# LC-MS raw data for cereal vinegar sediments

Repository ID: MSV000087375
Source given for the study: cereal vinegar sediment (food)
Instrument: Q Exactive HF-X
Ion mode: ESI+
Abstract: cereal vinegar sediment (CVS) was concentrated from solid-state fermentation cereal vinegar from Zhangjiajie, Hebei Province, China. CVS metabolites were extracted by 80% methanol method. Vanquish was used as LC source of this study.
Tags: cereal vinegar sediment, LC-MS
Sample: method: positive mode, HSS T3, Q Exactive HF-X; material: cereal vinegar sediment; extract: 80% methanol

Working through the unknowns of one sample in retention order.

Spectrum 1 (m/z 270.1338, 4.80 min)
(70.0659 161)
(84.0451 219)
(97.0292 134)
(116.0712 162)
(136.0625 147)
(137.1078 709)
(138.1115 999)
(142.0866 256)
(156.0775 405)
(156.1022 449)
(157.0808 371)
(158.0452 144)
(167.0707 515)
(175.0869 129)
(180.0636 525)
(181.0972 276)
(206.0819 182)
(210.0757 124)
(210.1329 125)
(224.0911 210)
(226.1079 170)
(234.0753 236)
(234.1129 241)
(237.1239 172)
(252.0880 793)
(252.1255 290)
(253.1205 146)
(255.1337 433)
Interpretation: Ion formula C13H20NO5+; adduct and structure open. This ion alone may not settle the call.

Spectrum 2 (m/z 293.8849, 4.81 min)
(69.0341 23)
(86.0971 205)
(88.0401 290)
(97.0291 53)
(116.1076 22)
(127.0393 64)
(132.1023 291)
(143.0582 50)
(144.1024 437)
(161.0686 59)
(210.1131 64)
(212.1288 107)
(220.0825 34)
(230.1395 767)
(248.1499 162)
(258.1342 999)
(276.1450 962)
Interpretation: Low-mass fragments fit 88.0401 C3H6NO2+, 86.0971 C5H12N+. Possible markers: 86.0971 (leucine or isoleucine immonium). No confident formula. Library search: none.

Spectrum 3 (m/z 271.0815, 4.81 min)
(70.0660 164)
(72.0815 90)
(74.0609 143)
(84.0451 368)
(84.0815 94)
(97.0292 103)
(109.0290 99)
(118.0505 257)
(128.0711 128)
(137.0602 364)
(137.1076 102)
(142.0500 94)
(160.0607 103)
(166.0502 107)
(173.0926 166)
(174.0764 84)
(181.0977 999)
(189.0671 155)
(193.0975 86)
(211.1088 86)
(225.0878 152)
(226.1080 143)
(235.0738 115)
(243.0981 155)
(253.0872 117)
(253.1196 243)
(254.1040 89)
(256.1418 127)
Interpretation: Low-mass fragments fit 166.0502 C8H8NO3+, 142.0500 C6H8NO3+, 128.0711 C6H10NO2+, 118.0505 C4H8NO3+, 109.0290 C6H5O2+, 97.0292 C5H5O2+, 84.0815 C5H10N+, 84.0451 C4H6NO+, 74.0609 C3H8NO+, 70.0660 C4H8N+. Possible markers: 84.0451 (glutamate or glutamine fragment), 70.0660 (proline immonium). No confident formula. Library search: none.

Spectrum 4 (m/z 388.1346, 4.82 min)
(70.0660 29)
(84.0451 122) C4H6NO+
(85.0292 72) C4H5O2+
(85.0485 32)
(86.0971 33)
(102.0557 36)
(112.0511 120) C4H6N3O+
(127.0395 30)
(129.0664 80) C5H9N2O2+
(130.0507 50) C5H8NO3+
(130.0702 35)
(145.0500 65) C6H9O4+
(148.0609 84) C5H10NO4+
(149.0649 30)
(179.1185 94) C10H15N2O+
(207.1135 216) C11H15N2O2+
(209.1291 90) C11H17N2O2+
(212.1034 30)
(213.1073 34)
(241.0815 29)
(241.1060 41)
(242.0859 53)
(256.0933 999) C10H14N3O5+
(304.1667 289)
(334.1765 75)
(352.1878 75)
(370.1550 38)
(370.1977 54)
Interpretation: Best ion formula, uncertain: C15H22N3O9+. This ion alone may not settle the call. Confidence 0.56.

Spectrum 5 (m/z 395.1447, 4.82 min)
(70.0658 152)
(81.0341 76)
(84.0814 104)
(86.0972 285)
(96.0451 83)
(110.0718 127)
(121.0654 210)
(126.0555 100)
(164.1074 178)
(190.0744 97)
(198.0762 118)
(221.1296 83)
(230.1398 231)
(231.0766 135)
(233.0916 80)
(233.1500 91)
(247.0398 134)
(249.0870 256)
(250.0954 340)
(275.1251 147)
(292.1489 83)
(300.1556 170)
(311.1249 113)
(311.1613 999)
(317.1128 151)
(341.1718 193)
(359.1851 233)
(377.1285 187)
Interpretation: Precursor loses C6H10O4 to 249.0870. Low-mass fragments fit 164.1074 C10H14NO+, 126.0555 C6H8NO2+, 121.0654 C8H9O+, 110.0718 C5H8N3+, 96.0451 C5H6NO+, 86.0972 C5H12N+, 84.0814 C5H10N+, 81.0341 C5H5O+, 70.0658 C4H8N+. Possible markers: 86.0972 (leucine or isoleucine immonium), 70.0658 (proline immonium). No confident formula. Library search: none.

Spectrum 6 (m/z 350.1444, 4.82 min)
(70.0659 510) C4H8N+
(72.0815 266) C4H10N+
(81.0343 792) C5H5O+
(84.0449 242) C4H6NO+
(84.0817 295) C5H10N+
(85.0289 234) C4H5O2+
(97.0290 347) C5H5O2+
(110.0718 677)
(111.0443 205) C6H7O2+
(127.0393 202) C6H7O3+
(144.1019 233) C7H14NO2+
(156.0775 430)
(174.0765 238) C7H12NO4+
(203.0829 421)
(205.1339 214)
(218.1391 186) C10H20NO4+
(221.1288 262)
(224.0916 244)
(233.1299 353)
(242.1023 218)
(254.1027 251) C12H16NO5+ (C2H8O4 lost)
(267.1343 999)
(272.1132 192) C12H18NO6+ (C2H6O3 lost)
(284.1134 412) C13H18NO6+ (CH6O3 lost)
(314.1232 178)
(332.0765 218)
(332.1342 475)
(332.1710 282)
Interpretation: Best ion formula, uncertain: C14H24NO9+. Confidence 0.59.

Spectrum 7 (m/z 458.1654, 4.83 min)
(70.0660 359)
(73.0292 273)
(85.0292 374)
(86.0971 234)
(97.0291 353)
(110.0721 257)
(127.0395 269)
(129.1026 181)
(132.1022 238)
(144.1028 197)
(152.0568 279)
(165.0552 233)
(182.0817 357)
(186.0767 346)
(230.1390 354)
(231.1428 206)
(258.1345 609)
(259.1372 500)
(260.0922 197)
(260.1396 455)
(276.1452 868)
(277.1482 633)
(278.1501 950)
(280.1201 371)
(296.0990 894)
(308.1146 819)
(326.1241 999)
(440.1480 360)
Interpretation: Precursor loses C5H8O4 to 326.1241. Low-mass fragments fit 144.1028 C7H14NO2+, 132.1022 C6H14NO2+, 129.1026 C6H13N2O+, 127.0395 C6H7O3+, 110.0721 C5H8N3+, 97.0291 C5H5O2+, 86.0971 C5H12N+, 85.0292 C4H5O2+, 73.0292 C3H5O2+. Possible markers: 110.0721 (histidine immonium), 86.0971 (leucine or isoleucine immonium). No confident formula. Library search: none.

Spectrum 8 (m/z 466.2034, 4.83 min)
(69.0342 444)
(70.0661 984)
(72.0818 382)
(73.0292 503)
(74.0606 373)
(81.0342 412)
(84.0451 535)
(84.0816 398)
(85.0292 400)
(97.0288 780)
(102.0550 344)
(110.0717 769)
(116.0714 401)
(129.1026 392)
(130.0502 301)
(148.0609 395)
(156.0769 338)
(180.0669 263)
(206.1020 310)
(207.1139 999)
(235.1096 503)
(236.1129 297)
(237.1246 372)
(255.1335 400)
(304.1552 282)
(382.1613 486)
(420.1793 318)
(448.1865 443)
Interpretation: Low-mass fragments fit 148.0609 C5H10NO4+, 130.0502 C5H8NO3+, 129.1026 C6H13N2O+, 116.0714 C5H10NO2+, 110.0717 C5H8N3+, 102.0550 C4H8NO2+, 97.0288 C5H5O2+, 85.0292 C4H5O2+, 84.0816 C5H10N+, 84.0451 C4H6NO+, 81.0342 C5H5O+, 74.0606 C3H8NO+, 73.0292 C3H5O2+, 69.0342 C4H5O+. Possible markers: 110.0717 (histidine immonium), 84.0816 (lysine or pipecolate immonium), 84.0451 (glutamate or glutamine fragment). No confident formula. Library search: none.

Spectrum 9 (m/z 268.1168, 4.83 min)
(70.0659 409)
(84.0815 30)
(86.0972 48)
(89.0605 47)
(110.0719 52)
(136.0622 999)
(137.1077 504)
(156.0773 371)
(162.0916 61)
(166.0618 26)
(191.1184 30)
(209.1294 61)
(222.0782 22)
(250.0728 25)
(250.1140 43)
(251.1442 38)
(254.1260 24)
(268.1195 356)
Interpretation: Best ion formula, uncertain: C13H18NO5+. This scan alone may not settle the call. Some main peaks are unassigned, so the spectrum may be mixed.

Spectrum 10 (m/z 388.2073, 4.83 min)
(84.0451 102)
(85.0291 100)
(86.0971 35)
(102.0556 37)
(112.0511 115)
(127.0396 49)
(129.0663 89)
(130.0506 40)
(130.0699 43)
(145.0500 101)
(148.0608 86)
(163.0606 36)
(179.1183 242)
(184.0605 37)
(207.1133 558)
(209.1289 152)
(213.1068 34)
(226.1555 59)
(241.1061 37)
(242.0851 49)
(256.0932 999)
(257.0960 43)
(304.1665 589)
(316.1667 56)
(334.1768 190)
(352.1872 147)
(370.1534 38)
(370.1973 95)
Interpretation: Precursor loses 2 H2O to 352.1872, 3 H2O to 334.1768. Low-mass fragments fit 145.0500 C6H9O4+, 129.0663 C5H9N2O2+, 112.0511 C4H6N3O+, 85.0291 C4H5O2+, 84.0451 C4H6NO+. No confident formula. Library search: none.

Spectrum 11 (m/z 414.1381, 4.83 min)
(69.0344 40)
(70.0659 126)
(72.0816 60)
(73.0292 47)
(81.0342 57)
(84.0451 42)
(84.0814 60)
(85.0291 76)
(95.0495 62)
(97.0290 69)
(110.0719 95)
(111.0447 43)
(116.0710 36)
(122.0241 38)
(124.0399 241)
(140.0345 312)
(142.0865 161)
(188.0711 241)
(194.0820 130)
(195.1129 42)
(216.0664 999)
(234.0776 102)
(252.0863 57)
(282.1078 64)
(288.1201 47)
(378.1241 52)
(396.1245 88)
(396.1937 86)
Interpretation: Formula candidates: C18H24NO10+, score 0.56. Top candidate: [M+H]+ of C18H23NO10. If C18H24NO10+: main product ions: 234.0776 C12H12NO4+, 216.0664 C12H10NO3+, 194.0820 C10H12NO3+, 188.0711 C11H10NO2+, 142.0865 C7H12NO2+, 140.0345 C6H6NO3+, 124.0399 C6H6NO2+, 111.0447 C6H7O2+, 97.0290 C5H5O2+, 95.0495 C6H7O+, 85.0291 C4H5O2+, 84.0814 C5H10N+, 84.0451 C4H6NO+, 81.0342 C5H5O+, 73.0292 C3H5O2+, 72.0816 C4H10N+, 70.0659 C4H8N+. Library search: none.

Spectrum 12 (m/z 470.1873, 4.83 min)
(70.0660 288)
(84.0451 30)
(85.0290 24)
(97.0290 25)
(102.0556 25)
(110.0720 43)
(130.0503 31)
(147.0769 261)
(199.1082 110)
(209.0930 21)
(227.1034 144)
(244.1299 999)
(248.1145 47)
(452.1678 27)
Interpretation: Low-mass fragments fit 147.0769 C5H11N2O3+, 70.0660 C4H8N+. Possible markers: 70.0660 (proline immonium). No confident formula. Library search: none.

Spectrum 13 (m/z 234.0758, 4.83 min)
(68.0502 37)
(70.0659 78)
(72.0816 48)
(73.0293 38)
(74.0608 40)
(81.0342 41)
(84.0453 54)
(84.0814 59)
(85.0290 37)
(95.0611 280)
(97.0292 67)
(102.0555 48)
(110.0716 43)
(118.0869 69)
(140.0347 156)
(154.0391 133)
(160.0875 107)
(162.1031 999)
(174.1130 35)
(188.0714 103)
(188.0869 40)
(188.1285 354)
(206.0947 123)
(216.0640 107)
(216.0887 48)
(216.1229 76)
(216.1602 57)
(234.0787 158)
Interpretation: Best ion formula, uncertain: C12H12NO4+. This ion alone may not settle the call. Some main peaks are unassigned, so the spectrum may be mixed.

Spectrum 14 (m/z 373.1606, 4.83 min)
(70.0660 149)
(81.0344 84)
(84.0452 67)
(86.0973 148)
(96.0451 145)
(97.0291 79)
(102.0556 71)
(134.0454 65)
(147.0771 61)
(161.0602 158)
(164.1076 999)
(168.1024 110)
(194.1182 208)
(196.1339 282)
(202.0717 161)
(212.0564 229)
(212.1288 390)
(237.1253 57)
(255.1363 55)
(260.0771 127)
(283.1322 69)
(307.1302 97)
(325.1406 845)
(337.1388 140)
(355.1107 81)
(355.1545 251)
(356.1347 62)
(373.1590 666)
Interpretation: Formula candidates: C16H25N2O8+, score 0.83. If C16H25N2O8+: main product ions: 356.1347 C16H22NO8+, 325.1406 C15H21N2O6+, 307.1302 C15H19N2O5+, 260.0771 C10H14NO7+, 237.1253 C12H17N2O3+, 212.1288 C11H18NO3+, 212.0564 C9H10NO5+, 202.0717 C8H12NO5+, 196.1339 C11H18NO2+, 194.1182 C11H16NO2+, 168.1024 C9H14NO2+, 164.1076 C10H14NO+, 161.0602 C10H9O2+, 147.0771 C5H11N2O3+, 134.0454 C4H8NO4+, 102.0556 C4H8NO2+, 97.0291 C5H5O2+, 96.0451 C5H6NO+, 86.0973 C5H12N+, 84.0452 C4H6NO+, 81.0344 C5H5O+, 70.0660 C4H8N+. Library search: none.

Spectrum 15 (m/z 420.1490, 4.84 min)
(70.0660 221) C4H8N+
(72.0815 367) C4H10N+
(73.0295 272) C3H5O2+
(84.0815 185) C5H10N+
(85.0292 348) C4H5O2+
(97.0289 353) C5H5O2+
(102.0555 150) C4H8NO2+
(108.0448 218) C6H6NO+
(109.0290 149) C6H5O2+
(110.0719 197)
(126.0556 882) C6H8NO2+
(127.0395 147) C6H7O3+
(130.0868 944) C6H12NO2+
(164.1074 173) C10H14NO+
(210.1134 719) C11H16NO3+
(212.1289 167) C11H18NO3+
(216.0878 253) C9H14NO5+
(240.0873 285) C11H14NO5+
(252.0867 318)
(258.0981 460) C11H16NO6+
(258.1343 999) C12H20NO5+
(259.1297 272)
(270.1061 197)
(274.1391 211)
(288.1139 734)
(320.1461 279)
(321.1505 252)
(402.1830 175)
Interpretation: Best ion formula, uncertain: C17H26NO11+. This ion alone may not settle the call. Confidence 0.61.

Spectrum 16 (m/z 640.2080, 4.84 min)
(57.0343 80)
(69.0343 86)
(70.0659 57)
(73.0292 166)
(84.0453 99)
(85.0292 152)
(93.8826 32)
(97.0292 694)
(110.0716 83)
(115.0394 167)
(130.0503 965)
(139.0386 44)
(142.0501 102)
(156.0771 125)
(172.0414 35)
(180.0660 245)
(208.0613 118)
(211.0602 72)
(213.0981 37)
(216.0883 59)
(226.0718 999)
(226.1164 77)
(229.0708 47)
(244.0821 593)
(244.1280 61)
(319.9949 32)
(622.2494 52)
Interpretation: Low-mass fragments fit 156.0771 C6H10N3O2+, 142.0501 C6H8NO3+, 130.0503 C5H8NO3+, 115.0394 C5H7O3+, 110.0716 C5H8N3+, 97.0292 C5H5O2+, 85.0292 C4H5O2+, 84.0453 C4H6NO+, 73.0292 C3H5O2+, 70.0659 C4H8N+, 69.0343 C4H5O+. Formula candidates: C33H35N3NaO7S+, score 0.10. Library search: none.

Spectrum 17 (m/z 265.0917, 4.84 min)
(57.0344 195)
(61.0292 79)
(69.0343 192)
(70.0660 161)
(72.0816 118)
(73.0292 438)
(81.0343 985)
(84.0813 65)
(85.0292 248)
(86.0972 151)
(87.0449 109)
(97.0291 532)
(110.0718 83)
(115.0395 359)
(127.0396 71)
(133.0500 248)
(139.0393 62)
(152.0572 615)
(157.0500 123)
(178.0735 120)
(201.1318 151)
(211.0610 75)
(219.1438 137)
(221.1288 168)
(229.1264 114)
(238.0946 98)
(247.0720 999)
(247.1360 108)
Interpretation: Precursor loses C5H8O4 to 133.0500, C6H12O6 to 85.0292. Low-mass fragments fit 133.0500 C5H9O4+, 127.0396 C6H7O3+, 115.0395 C5H7O3+, 110.0718 C5H8N3+, 97.0291 C5H5O2+, 87.0449 C4H7O2+, 86.0972 C5H12N+, 85.0292 C4H5O2+, 84.0813 C5H10N+, 81.0343 C5H5O+, 73.0292 C3H5O2+, 72.0816 C4H10N+, 69.0343 C4H5O+, 61.0292 C2H5O2+. Possible markers: 86.0972 (leucine or isoleucine immonium). No confident formula. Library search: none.

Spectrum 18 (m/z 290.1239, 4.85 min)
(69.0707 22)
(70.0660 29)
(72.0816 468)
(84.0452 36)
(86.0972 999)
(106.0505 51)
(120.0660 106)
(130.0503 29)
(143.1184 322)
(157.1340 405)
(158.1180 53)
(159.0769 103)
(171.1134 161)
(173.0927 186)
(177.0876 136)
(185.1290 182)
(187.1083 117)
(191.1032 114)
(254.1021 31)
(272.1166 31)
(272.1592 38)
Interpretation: Best ion formula, uncertain: C12H20NO7+. Some main peaks are unassigned, so the spectrum may be mixed.

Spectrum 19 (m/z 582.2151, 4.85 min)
(57.0342 28)
(73.0290 46) C3H5O2+
(84.0451 29)
(85.0288 37)
(97.0289 42) C5H5O2+
(102.0557 93) C4H8NO2+
(110.0719 999) C5H8N3+
(115.0390 26)
(126.0554 127) C6H8NO2+
(138.0658 32)
(156.0773 83) C6H10N3O2+
(195.0885 28)
(213.0991 546) C8H13N4O3+
(221.1044 125) C10H13N4O2+
(241.0820 48)
(249.0991 99) C11H13N4O3+
(258.0972 28)
(267.1094 94)
(288.1172 41) C6H18N5O8+
(306.1222 36)
(324.1303 88) C12H22NO9+
(342.1393 44) C8H20N7O8+
(378.1413 54)
(461.1835 62)
(479.1898 236) C20H27N6O8+
(507.1835 100)
(564.2057 49) C23H30N7O10+ (H2O lost)
(582.2177 253) precursor
Interpretation: Best ion formula, uncertain: C23H32N7O11+. Confidence 0.56.
